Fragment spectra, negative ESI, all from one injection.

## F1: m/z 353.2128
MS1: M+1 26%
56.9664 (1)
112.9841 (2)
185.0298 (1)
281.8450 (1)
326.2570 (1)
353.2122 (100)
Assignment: The ion is C23H29O3-. This scan alone may not settle the call. Retention 2280 s. Energy setting: 21.5.

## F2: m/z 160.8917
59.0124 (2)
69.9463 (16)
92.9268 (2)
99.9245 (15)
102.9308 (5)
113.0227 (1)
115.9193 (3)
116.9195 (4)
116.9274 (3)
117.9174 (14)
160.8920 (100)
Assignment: Likely inorganic or metal-containing ion. The spectrum may be mixed. Retention 2280 s. Energy setting: 21.5.

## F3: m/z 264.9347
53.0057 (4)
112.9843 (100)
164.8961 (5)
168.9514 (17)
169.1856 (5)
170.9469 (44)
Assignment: Likely inorganic or metal-containing ion. Retention 2280 s. Energy setting: 21.5.

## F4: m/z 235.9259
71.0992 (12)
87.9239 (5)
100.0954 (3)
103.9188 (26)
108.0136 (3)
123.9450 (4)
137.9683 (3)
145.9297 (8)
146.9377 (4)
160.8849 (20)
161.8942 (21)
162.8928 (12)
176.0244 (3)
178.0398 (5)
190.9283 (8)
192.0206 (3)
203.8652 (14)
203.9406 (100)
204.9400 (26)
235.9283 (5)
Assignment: Likely inorganic or metal-containing ion. Retention 2281 s. Energy setting: 21.5.

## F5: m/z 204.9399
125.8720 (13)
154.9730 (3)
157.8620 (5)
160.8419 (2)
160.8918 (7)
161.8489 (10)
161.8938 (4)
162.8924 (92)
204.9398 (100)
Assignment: Likely inorganic or metal-containing ion. Retention 2281 s. Energy setting: 21.5.

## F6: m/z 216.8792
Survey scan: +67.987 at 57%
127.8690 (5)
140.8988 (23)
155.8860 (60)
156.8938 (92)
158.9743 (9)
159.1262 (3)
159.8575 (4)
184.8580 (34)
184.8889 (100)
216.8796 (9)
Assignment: Likely inorganic or metal-containing ion. Retention 2281 s. Energy setting: 21.5.

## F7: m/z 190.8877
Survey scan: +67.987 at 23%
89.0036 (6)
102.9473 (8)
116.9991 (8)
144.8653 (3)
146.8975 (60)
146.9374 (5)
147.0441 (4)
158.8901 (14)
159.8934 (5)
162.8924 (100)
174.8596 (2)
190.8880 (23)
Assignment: Likely inorganic or metal-containing ion. Retention 2281 s. Energy setting: 21.5.

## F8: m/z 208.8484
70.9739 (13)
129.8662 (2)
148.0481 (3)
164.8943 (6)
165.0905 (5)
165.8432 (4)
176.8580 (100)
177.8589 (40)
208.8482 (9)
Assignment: Likely inorganic or metal-containing ion. Retention 2282 s. Energy setting: 21.5.

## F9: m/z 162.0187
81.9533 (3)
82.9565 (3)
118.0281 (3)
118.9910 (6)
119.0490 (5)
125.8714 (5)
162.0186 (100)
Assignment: Likely inorganic or metal-containing ion. This scan alone may not settle the call. The spectrum may be mixed. Retention 2282 s. Energy setting: 21.5.

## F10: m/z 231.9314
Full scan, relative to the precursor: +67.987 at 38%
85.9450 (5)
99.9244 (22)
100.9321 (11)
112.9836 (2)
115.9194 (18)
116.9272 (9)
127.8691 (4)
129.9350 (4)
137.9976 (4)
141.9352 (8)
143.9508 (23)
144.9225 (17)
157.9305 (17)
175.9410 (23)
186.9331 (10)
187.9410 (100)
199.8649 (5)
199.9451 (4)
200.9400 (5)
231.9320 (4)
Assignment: Likely inorganic or metal-containing ion. Retention 2282 s. Energy setting: 21.5.

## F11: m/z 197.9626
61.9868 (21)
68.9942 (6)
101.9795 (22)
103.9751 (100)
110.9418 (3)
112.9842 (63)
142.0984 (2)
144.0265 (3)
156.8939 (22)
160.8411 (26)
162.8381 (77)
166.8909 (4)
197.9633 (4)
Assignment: Likely inorganic or metal-containing ion. The spectrum may be mixed. Retention 2282 s. Energy setting: 21.5.

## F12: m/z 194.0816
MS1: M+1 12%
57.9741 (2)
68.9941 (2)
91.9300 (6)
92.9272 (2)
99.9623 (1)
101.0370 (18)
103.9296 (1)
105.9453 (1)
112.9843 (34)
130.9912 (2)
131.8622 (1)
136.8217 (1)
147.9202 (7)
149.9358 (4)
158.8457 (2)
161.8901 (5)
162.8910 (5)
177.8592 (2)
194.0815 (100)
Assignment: Likely inorganic or metal-containing ion. This scan alone may not settle the call. Retention 2282 s. Energy setting: 21.5.

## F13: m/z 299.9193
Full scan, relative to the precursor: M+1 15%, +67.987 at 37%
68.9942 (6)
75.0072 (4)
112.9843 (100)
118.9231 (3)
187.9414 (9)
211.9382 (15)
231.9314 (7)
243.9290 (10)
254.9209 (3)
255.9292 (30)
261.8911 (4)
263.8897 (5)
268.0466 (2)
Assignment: Likely inorganic or metal-containing ion. Retention 2283 s. Energy setting: 21.5.

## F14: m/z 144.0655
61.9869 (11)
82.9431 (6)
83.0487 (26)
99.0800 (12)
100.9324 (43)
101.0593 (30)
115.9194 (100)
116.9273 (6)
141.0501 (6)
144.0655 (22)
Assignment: Likely inorganic or metal-containing ion. Retention 2283 s. Energy setting: 21.5.

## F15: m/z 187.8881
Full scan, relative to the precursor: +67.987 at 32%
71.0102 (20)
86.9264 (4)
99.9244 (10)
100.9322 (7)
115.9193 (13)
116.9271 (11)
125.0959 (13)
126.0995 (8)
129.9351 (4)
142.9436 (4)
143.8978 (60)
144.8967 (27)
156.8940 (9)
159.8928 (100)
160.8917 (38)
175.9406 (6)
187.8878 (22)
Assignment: Likely inorganic or metal-containing ion. Retention 2283 s. Energy setting: 21.5.

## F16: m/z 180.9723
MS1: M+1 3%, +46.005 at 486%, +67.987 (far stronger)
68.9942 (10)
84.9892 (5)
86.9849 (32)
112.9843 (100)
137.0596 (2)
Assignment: Likely inorganic or metal-containing ion. Retention 2284 s. Energy setting: 21.5.

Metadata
Organism or sample type: Solanum lycopersicum
Acquired on: Thermo Q Exactive Plus Orbitrap
Sample: strain: Moneymaker; treatment: hypoxia (48 h waterlogging); method: C30 reversed phase, negative mode; extract: isopropanol/chloroform/methanol lipid extraction; material: roots; chromatography: Reversed phase; Thermo Accucore C30 (150 x 2.1mm,2.6um)
Study: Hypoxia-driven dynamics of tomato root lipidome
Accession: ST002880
